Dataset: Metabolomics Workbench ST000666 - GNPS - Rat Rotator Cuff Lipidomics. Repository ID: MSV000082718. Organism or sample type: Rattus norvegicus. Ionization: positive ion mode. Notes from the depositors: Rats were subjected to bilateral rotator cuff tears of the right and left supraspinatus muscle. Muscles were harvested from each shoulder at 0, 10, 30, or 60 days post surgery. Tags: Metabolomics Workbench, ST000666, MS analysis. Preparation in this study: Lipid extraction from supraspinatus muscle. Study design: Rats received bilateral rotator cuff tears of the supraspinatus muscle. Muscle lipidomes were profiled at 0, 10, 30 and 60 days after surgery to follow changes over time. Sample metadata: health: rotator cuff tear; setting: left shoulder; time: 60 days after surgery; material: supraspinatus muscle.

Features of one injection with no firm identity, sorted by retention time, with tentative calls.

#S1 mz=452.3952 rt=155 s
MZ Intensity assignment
59.0631 8
71.0894 9
89.0595 17
133.0910 12
149.0205 34
149.0350 6
151.0988 10 C9H13NO+•
177.1100 5
195.0527 7
239.1489 55 C10H23O6+
239.2341 3
295.0977 6
313.1454 3
313.2759 100
392.2791 13
435.3700 85 C24H51O6+ (NH3 lost)
452.3943 99 C24H54NO6+ (precursor)
Annotation: Likely formula C24H50O6 ([M+NH4]+, ion C24H54NO6+). This scan alone may not settle the call.

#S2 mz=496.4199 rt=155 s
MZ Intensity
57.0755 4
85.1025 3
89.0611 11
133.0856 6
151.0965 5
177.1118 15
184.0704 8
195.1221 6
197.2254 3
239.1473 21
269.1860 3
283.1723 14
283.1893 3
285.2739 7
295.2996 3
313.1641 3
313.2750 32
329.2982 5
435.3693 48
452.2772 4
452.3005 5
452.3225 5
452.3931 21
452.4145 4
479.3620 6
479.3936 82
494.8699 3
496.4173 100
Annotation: Losses from the precursor: NH3 to 479.3936.

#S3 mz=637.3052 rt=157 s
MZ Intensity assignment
337.0237 5 C11H15O8P2+
393.0855 5 C15H23O8P2+
469.1155 3 C21H27O8P2+
525.1790 16 C25H35O8P2+
581.2416 55 C29H43O8P2+ (C4H8 lost)
622.4083 2
637.3038 100 C33H51O8P2+ (precursor)
Annotation: Ion formula probably C33H51O8P2+. Another ion of the same compound would help confirm this.

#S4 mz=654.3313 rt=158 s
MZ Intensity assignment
337.0233 2
393.0863 3
525.1795 11 C25H35O8P2+
581.2419 42 C29H43O8P2+ (C4H11N lost)
637.3038 100 C33H51O8P2+ (NH3 lost)
654.3312 17 C33H54NO8P2+ (precursor)
Annotation: [M+NH4]+ of C33H50O8P2; best candidate, uncertain: CC(C)(C)c1ccc(OP2(=O)OCC3(CO2)COP(=O)(Oc2ccc(C(C)(C)C)cc2C(C)(C)C)OC3)c(C(C)(C)C)c1.
Candidates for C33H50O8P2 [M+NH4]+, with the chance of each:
CC(C)(C)c1ccc(OP2(=O)OCC3(CO2)COP(=O)(Oc2ccc(C(C)(C)C)cc2C(C)(C)C)OC3)c(C(C)(C)C)c1 63%
none of these 37%

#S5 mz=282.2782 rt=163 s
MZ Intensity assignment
55.0581 7
57.0728 6
67.0573 2
69.0720 10
71.0879 3
81.0721 3
83.0871 7
93.0710 2 C7H9+
95.0871 4
97.0649 3 C6H9O+
97.1028 7
100.0757 2 C5H10NO+
107.0864 2 C8H11+
111.0807 2 C7H11O+
111.1165 3 C8H15+
121.1014 3 C9H13+
135.1167 7 C10H15+
139.1106 4
142.1220 3 C8H16NO+
149.1319 6 C11H17+
156.1377 4 C9H18NO+
163.1471 5
167.1430 2 C11H19O+
177.1624 2
223.1404 2
247.2425 16 C18H31+ (H2O + NH3 lost)
265.2533 17 C18H33O+ (NH3 lost)
282.2789 100 C18H36NO+ (precursor)
Annotation: Likely formula C18H35NO ([M+H]+, ion C18H36NO+). Likely class: Fatty Acyls. This scan alone may not settle the call.

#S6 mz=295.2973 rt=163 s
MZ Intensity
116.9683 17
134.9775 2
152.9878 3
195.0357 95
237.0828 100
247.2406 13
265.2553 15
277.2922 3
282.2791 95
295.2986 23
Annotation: Ion formula probably C20H39O+. Possibly formed in the source. Some main peaks are unassigned, so the spectrum may be mixed.

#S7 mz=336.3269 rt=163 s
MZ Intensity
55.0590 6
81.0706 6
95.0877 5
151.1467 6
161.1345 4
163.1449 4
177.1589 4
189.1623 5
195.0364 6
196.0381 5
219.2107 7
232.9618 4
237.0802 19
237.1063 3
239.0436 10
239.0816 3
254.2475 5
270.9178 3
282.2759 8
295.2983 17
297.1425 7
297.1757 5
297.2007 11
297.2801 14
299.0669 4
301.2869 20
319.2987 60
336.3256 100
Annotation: Ion formula probably C22H42NO+. This scan alone may not settle the call.

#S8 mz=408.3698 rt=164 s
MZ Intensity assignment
71.0884 2
89.0593 4
133.0864 4
175.1477 2
177.1117 6
177.1628 2
195.1216 20 C8H19O5+
212.2042 4
217.1917 2
228.1958 4
235.2397 2
240.2313 2
277.2905 3
289.9488 2
301.2920 12
309.3165 4 C21H41O+ (CH9NO4 lost)
319.3005 32 C22H39O+ (H11NO4 lost)
335.2760 3
336.3284 50 C22H42NO+ (H8O4 lost)
337.3103 5 C22H41O2+ (H9NO3 lost)
354.2020 4
354.2683 9
354.3362 56 C22H44NO2+ (3 H2O lost)
355.3204 4 C22H43O3+ (2 H2O + NH3 lost)
390.1083 3
391.3413 100 C22H47O5+ (NH3 lost)
408.3654 19 C22H50NO5+ (precursor)
Annotation: Ion formula probably C22H50NO5+. This scan alone may not settle the call.

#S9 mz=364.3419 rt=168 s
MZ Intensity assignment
57.0724 3
71.0875 3
89.0599 7
133.0865 3
151.0959 30 C6H15O4+
322.9873 4
341.2412 3
346.2245 2
347.3158 100 C20H43O4+ (NH3 lost)
364.3392 28 C20H46NO4+ (precursor)
Annotation: [M+NH4]+ of C20H42O4; a weak lead is 2-[2-(2-tetradecoxyethoxy)ethoxy]ethanol, CCCCCCCCCCCCCCOCCOCCOCCO or something close to it. Likely class: Organooxygen compounds.
Candidates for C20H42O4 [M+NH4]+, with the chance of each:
2-[2-(2-tetradecoxyethoxy)ethoxy]ethanol, CCCCCCCCCCCCCCOCCOCCOCCO 68%
none of these 32%

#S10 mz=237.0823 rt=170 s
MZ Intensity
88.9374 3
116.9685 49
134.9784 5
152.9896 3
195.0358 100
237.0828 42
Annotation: Likely calcium adduct ion: CaC8H21O3S+.

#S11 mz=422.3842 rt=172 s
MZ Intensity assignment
59.0643 4
89.0614 7
149.0242 3
151.0965 23 C6H15O4+
184.0737 3
191.1796 3
195.0356 15
237.0845 10
247.2429 16
265.2535 38
274.9829 6
296.9502 5
301.2747 11
314.9280 3
319.2853 100 C18H39O4+
321.2078 9
338.1960 4
339.1695 5
339.2296 4
339.2882 35
340.3187 5
357.2336 3
357.3007 43
357.3488 4
404.2744 3
405.3114 6
405.3586 40 C23H49O5+ (NH3 lost)
422.3828 28 C23H52NO5+ (precursor)
Annotation: Likely formula C23H48O5 ([M+NH4]+, ion C23H52NO5+). This scan alone may not settle the call.

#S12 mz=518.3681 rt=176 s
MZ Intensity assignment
159.0650 14 C7H11O4+
294.3168 34 C20H40N+
312.3273 14 C20H42NO+
381.3005 12 C23H41O4+
392.2901 5
423.2897 2
441.3230 4 C25H45O6+ (C2H7NO2 lost)
448.3185 18 C27H44O5+•
466.3288 100 C27H46O6+•
518.3707 6 C27H52NO8+ (precursor)
Annotation: Ion formula probably C27H52NO8+. This scan alone may not settle the call.

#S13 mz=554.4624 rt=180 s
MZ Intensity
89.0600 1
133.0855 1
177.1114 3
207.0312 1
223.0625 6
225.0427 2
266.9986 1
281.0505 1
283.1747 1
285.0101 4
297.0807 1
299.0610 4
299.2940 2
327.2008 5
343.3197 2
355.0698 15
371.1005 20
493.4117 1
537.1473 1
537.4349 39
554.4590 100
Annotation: Reads as siloxane background ion.

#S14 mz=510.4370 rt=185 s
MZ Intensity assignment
89.0610 2
177.1113 4
184.0723 18
283.1746 11 C12H27O7+
299.2939 4
343.3181 2
449.9970 3
492.3408 6
493.4089 81 C27H57O7+ (NH3 lost)
510.4349 100 C27H60NO7+ (precursor)
Annotation: [M+NH4]+ of C27H56O7; a weak lead is CCCCCCCCCCCCCCCOCCOCCOCCOCCOCCOCCO or something close to it. Likely class: Organooxygen compounds.
Candidates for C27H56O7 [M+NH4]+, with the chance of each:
CCCCCCCCCCCCCCCOCCOCCOCCOCCOCCOCCO 51%
none of these 49%

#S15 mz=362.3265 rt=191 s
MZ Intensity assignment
57.0731 4
71.0873 4
85.1023 3
95.0863 4
109.1014 2
235.2420 2
253.2527 28 C17H33O+
271.2628 7 C17H35O2+ (C3H9NO2 lost)
327.2898 100 C20H39O3+ (H2O + NH3 lost)
345.3002 52 C20H41O4+ (NH3 lost)
362.3263 7 C20H44NO4+ (precursor)
Annotation: Likely the lipid MG 17:0 (C20H40O4, [M+NH4]+).

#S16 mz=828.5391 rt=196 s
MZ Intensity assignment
184.0725 16 C5H15NO4P+
327.2218 2
329.2427 1
341.2402 1
383.2461 1
441.9863 1
443.2660 1 C23H39O8+
634.1842 1
667.5192 16
673.5260 2
683.4563 1 C41H63O8+
727.1512 1
727.2178 1
727.4182 1 C38H64O11P+
727.4764 2
727.5290 2 C41H76O8P+
727.5555 1
765.4807 1
768.1946 1
768.4427 1
769.4619 1
810.5248 4 C44H77NO10P+ (H2O lost)
825.8769 1
825.9713 1
828.5388 100 C44H79NO11P+ (precursor)
Annotation: Ion formula probably C44H79NO11P+. Likely class: Glycerophospholipids.

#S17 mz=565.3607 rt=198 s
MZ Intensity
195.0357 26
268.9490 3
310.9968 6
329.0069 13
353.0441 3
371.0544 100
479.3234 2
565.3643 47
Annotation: Ion formula probably C29H54N2NaO5S+. Another ion of the same compound would help confirm this. Some main peaks are unassigned, so the spectrum may be mixed.

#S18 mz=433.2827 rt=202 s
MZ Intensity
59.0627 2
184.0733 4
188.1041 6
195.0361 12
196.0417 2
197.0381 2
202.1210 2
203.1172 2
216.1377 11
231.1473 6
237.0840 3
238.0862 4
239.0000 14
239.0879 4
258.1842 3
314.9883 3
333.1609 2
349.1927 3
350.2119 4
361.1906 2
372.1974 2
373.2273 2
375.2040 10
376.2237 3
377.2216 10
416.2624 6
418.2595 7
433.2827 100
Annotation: Ion formula probably C28H37N2O2+.

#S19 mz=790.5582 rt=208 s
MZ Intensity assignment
184.0731 19 C5H15NO4P+
413.2655 1
772.5479 29 C42H79NO9P+ (H2O lost)
788.0585 1
790.5591 100 C42H81NO10P+ (precursor)
Annotation: Ion formula probably C42H81NO10P+. Likely class: Glycerophospholipids.
